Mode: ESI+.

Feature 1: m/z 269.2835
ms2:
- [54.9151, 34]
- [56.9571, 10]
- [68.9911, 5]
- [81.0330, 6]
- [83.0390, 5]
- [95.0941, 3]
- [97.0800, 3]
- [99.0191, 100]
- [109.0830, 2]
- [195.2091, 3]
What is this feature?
No annotation. RT 41.6 min.

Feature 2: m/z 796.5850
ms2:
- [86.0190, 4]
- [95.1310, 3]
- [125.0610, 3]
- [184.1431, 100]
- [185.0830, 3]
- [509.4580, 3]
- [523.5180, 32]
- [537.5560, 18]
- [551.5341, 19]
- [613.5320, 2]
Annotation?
Tentative composition C45H83NO8P+. Much of the strong signal is not assigned to this ion. RT 41.7 min.

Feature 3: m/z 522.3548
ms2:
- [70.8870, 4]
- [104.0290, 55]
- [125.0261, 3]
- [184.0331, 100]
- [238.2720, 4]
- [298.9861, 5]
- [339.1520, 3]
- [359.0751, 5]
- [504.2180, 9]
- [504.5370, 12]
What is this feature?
Tentative composition C26H53NO7P+. A better scan would help confirm this. Much of the strong signal is not assigned to this ion. RT 41.6 min.

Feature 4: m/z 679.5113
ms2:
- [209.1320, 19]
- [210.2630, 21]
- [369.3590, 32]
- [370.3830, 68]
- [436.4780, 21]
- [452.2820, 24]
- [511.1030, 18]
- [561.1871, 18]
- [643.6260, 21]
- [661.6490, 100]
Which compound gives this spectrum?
Unassigned. RT 41.6 min.

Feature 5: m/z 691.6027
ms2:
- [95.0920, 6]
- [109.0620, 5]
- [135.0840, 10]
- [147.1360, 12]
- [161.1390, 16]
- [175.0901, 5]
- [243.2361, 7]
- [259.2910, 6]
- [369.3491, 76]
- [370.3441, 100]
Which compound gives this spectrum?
Tentative composition C47H79O3+. RT 41.7 min.

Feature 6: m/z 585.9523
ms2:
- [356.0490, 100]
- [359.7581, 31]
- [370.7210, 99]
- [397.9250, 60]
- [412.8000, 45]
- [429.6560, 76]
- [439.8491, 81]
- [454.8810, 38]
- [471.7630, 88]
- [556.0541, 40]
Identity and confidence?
Likely inorganic or metal-containing ion. Confidence 0.65. RT 41.6 min.

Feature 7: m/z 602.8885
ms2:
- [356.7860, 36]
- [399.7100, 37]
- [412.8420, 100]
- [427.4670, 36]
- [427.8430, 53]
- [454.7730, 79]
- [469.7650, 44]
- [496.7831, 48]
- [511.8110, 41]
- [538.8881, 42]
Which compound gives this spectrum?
Likely inorganic or metal-containing ion. Confidence 0.65. RT 41.7 min.

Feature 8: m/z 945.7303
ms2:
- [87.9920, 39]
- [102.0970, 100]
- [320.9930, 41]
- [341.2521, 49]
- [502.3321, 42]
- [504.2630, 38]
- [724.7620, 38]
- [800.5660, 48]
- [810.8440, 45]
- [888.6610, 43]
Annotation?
Tentative composition C59H102KO6+. This ion alone may not settle the call. RT 41.6 min.

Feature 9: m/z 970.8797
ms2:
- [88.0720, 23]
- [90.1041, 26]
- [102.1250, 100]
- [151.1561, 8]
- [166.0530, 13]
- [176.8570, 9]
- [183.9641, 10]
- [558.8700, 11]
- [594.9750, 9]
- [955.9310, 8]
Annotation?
Tentative composition C62H116NO6+. Much of the strong signal is not assigned to this ion. RT 41.6 min.

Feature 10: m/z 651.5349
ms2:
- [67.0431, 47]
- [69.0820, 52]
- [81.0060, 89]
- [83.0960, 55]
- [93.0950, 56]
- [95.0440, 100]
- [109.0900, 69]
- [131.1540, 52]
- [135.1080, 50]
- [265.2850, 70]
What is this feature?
Unknown. RT 41.7 min.

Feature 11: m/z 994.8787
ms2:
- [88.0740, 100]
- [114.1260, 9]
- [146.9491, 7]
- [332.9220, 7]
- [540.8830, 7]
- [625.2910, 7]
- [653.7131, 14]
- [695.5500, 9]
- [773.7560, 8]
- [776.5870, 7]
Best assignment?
Tentative composition C64H116NO6+. RT 41.7 min.

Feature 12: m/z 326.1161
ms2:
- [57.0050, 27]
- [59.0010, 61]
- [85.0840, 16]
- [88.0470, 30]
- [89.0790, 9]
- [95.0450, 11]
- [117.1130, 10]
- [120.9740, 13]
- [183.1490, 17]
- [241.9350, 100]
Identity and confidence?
Not annotated. RT 41.7 min.

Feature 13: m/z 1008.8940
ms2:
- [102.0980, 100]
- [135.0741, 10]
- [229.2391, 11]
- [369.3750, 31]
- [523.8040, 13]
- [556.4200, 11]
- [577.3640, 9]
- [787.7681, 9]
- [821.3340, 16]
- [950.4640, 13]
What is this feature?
Tentative composition C65H118NO6+. Much of the strong signal is not assigned to this ion. RT 41.7 min.

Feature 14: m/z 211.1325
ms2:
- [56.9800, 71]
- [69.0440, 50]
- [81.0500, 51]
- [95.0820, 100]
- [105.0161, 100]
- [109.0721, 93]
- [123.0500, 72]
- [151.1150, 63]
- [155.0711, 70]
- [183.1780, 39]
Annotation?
Unassigned. RT 41.6 min.

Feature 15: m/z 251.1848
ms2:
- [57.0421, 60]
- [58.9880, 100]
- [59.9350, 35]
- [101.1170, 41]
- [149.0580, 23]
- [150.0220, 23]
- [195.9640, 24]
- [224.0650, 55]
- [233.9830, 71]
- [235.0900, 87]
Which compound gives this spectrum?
Not annotated. RT 41.6 min.

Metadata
Organism or sample type: Homo sapiens
Acquired on: Orbitrap Eclipse
Method: MS/MS in quadrupole linear ion trap
Material: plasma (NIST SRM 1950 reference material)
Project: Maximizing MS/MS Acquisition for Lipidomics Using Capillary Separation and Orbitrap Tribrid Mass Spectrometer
